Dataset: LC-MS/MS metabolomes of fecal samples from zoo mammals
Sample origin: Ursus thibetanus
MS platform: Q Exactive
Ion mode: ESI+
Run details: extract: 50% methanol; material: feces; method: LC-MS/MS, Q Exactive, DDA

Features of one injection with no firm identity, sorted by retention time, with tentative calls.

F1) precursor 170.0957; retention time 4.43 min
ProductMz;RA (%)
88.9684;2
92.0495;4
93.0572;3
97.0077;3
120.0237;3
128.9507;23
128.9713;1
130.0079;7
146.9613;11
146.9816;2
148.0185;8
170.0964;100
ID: Best ion formula, uncertain: C12H12N+.

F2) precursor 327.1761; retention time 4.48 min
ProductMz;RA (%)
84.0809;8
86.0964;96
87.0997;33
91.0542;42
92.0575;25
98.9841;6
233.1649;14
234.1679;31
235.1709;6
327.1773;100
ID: By mass alone: 91.0542 C7H7+, 86.0964 C5H12N+, 84.0809 C5H10N+. Possible markers: 91.0542 (benzyl or tropylium), 86.0964 (leucine or isoleucine immonium). No confident formula. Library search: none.

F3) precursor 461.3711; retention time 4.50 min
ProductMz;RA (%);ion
72.0807;9;C4H10N+
81.0697;1;C6H9+
84.0442;9;C4H6NO+
102.0549;1;C4H8NO2+
130.0498;27;C5H8NO3+
131.0533;2;
148.0603;16;
444.3463;25;C28H46NO3+ (loss of NH3)
461.3731;100;precursor
ID: Best ion formula, uncertain: C28H49N2O3+.

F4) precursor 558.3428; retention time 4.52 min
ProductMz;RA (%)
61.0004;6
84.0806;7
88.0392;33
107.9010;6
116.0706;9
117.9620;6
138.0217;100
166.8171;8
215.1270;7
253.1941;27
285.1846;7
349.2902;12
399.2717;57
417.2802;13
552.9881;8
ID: Ranked ion formulas (unconfirmed): C29H52NO7S+ (78% of fragment height). Top candidate: [M+H]+ of C29H51NO7S. Under C29H52NO7S+: main product ions: 417.2802 C26H41O2S+, 399.2717 C26H39OS+, 349.2902 C26H37+, 285.1846 C19H25O2+, 253.1941 C19H25+, 215.1270 C11H19O4+, 138.0217 C3H8NO3S+, 116.0706 C5H10NO2+, 88.0392 C3H6NO2+, 84.0806 C5H10N+. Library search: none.

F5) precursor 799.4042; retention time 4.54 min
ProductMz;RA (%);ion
67.9001;5;
85.9639;5;
113.9433;5;
269.0705;6;
282.8383;6;
441.9420;7;
493.1530;11;
539.4439;6;
653.3508;24;C32H54NaO12+ (loss of C6H10O4)
799.4072;100;precursor
ID: Best ion formula, uncertain: C38H64NaO16+. Class: Prenol lipids.
Ranked candidates for C38H64O16 [M+Na]+: 10% C=CC(C)(O)CCC=C(CO)CCC=C(C)CCC=C(C)COC1OC(COC2OC(C)C(O)C(O)C2O)C(OC2OC(C)C(O)C(O)C2O)C(O)C1O; 90% other

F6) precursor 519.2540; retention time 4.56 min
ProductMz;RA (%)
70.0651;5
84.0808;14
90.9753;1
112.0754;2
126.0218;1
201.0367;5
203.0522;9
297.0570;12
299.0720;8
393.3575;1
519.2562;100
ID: Ranked ion formulas (unconfirmed): C24H43N2O6S2+ (90% of fragment height). Under C24H43N2O6S2+: fragment formulas: 299.0720 C9H19N2O5S2+, 297.0570 C9H17N2O5S2+, 203.0522 C12H11OS+, 126.0218 C2H8NO3S+, 112.0754 C6H10NO+, 84.0808 C5H10N+, 70.0651 C4H8N+. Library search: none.

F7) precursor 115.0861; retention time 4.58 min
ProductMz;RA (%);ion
56.0498;3;C3H6N+ (loss of C2H5NO)
58.0654;21;C3H8N+ (loss of C2H3NO)
87.0916;13;C4H11N2+ (loss of CO)
115.0865;100;precursor
ID: [M+H]+ of C5H10N2O; best candidate, uncertain: 1,3-Dimethyl-2-imidazolidinone, CN1CCN(C)C1=O.
Ranked candidates for C5H10N2O [M+H]+: 68% 1,3-Dimethyl-2-imidazolidinone, CN1CCN(C)C1=O; 7% 1-methylpiperazin-2-one, CN1CCNCC1=O; 25% other

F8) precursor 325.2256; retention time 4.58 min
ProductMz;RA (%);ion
84.0808;8;C5H10N+
86.0963;100;C5H12N+
91.0542;50;C7H7+ benzyl/tropylium
121.1010;4;C9H13+
133.1010;4;C10H13+ (loss of C11H16N2O)
135.1169;4;C10H15+ (loss of C11H14N2O)
147.1170;6;C11H15+ (loss of C10H14N2O)
161.0957;6;C11H13O+ (loss of C10H16N2)
171.1167;5;C13H15+ (loss of C8H14N2O)
175.1115;6;C12H15O+ (loss of C9H14N2)
227.1788;5;C17H23+ (loss of C4H6N2O)
233.1646;43;C14H21N2O+ (loss of C7H8)
237.1639;6;C18H21+ (loss of C3H8N2O)
255.1738;15;C18H23O+ (loss of C3H6N2)
272.2006;7;C18H26NO+ (loss of C3H3N)
273.1844;22;
290.2109;9;
291.1950;5;
325.2260;13;precursor
ID: Likely Denatonium, CC[N+](CC)(CC(=O)Nc1c(C)cccc1C)Cc1ccccc1 (C21H29N2O, [M]+).
Ranked candidates for C21H29N2O [M]+: 83% Denatonium, CC[N+](CC)(CC(=O)Nc1c(C)cccc1C)Cc1ccccc1; 17% other

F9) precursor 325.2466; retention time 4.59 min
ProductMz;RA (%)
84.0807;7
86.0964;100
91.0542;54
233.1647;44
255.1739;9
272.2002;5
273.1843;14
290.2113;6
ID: By mass alone: 91.0542 C7H7+, 86.0964 C5H12N+, 84.0807 C5H10N+. Possible markers: 91.0542 (benzyl or tropylium), 86.0964 (leucine or isoleucine immonium). Ranked ion formulas (unconfirmed): C18H33N2O3+ (68% of fragment height). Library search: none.

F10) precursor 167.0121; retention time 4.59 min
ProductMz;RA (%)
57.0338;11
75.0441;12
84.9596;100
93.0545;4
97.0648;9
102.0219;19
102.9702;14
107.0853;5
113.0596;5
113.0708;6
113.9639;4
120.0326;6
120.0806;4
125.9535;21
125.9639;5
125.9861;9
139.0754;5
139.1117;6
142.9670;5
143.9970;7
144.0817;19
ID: Probably not a sample metabolite as such: calcium adduct ion, CaC5H7N2O2+.

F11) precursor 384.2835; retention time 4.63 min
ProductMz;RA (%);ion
57.0337;5;C3H5O+
59.0495;32;C3H7O+
60.0810;6;C3H10N+
74.0712;100;
85.0284;50;C4H5O2+
93.0698;5;C7H9+
99.0807;6;C6H11O+
117.0910;9;C6H13O2+
139.1120;9;C9H15O+
155.1065;16;C9H15O2+
157.0496;6;C7H9O4+
163.1483;16;C12H19+
165.1272;7;C11H17O+
173.1169;6;C9H17O3+
282.2832;6;
293.2100;37;
311.2209;8;C18H31O4+ (loss of C2H7N3)
384.2825;46;precursor
ID: Best ion formula, uncertain: C20H38N3O4+. A better scan would help confirm this.

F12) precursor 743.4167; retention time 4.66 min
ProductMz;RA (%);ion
57.0338;10;C3H5O+
71.0492;64;C4H7O+
81.0698;22;C6H9+
83.0490;18;C5H7O+
85.0283;100;C4H5O2+
93.0698;10;C7H9+
95.0490;6;C6H7O+
95.0854;23;C7H11+
99.0440;6;C5H7O2+
105.0697;7;C8H9+
107.0855;17;C8H11+
109.1011;23;C8H13+
111.0439;16;C6H7O2+
119.0855;15;C9H11+
121.1011;20;C9H13+
123.1167;10;C9H15+
127.0390;8;C6H7O3+
129.0545;35;C6H9O3+
133.1012;7;C10H13+
135.1167;16;C10H15+
145.1009;11;C11H13+
147.0647;8;C6H11O4+
147.1169;11;C11H15+
149.1325;14;C11H17+
159.1168;13;C12H15+
161.1323;12;C12H17+
163.1482;9;C12H19+
171.1170;6;C13H15+
173.1326;10;C13H17+
175.1477;10;C13H19+
177.1638;6;C13H21+
187.1482;11;C14H19+
201.1635;10;C15H21+
215.1791;10;C16H23+
269.2261;6;C20H29+
271.2412;10;C20H31+
ID: Ion C38H63O14+, likely [M+H]+ of C38H62O14; structure open. Class: Prenol lipids.

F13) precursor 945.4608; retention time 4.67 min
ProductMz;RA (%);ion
493.1510;12;
621.3596;11;C32H54NaO10+
765.3997;43;C38H62NaO14+ (loss of C6H12O6)
767.4182;100;
945.4608;15;precursor
ID: Ion C44H74NaO20+, likely [M+Na]+ of C44H74O20; structure open. Class: Prenol lipids.

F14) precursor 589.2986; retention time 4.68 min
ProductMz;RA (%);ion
299.1385;7;C17H19N2O3+
301.1532;4;
346.1907;10;C22H24N3O+
348.2063;33;C22H26N3O+
392.1962;18;C23H26N3O3+ (loss of C10H15NO3)
405.2040;9;
406.2118;20;C24H28N3O3+ (loss of C9H13NO3)
421.2354;26;
447.2145;9;
464.2174;100;C26H30N3O5+ (loss of C7H11NO)
465.2252;34;
466.2327;9;C26H32N3O5+ (loss of C7H9NO)
ID: Ion C33H41N4O6+, likely [M+H]+ of C33H40N4O6; structure open.
Ranked candidates for C33H40N4O6 [M+H]+: 13% CC=C1C(=CC2=NC(=Cc3[nH]c(CC4NC(=O)C(CC)=C4C)c(C)c3CCC(=O)O)C(CCC(=O)O)=C2C)NC(=O)C1C (in silico); 87% other

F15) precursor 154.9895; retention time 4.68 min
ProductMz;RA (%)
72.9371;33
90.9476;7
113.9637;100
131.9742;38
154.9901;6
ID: Likely inorganic or metal-containing ion.

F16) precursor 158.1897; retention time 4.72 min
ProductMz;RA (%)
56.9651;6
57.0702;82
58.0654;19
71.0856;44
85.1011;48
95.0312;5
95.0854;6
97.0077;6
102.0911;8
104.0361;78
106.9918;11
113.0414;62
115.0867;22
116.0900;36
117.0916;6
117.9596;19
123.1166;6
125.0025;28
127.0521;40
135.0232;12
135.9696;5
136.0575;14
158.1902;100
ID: The ion is C10H24N+.
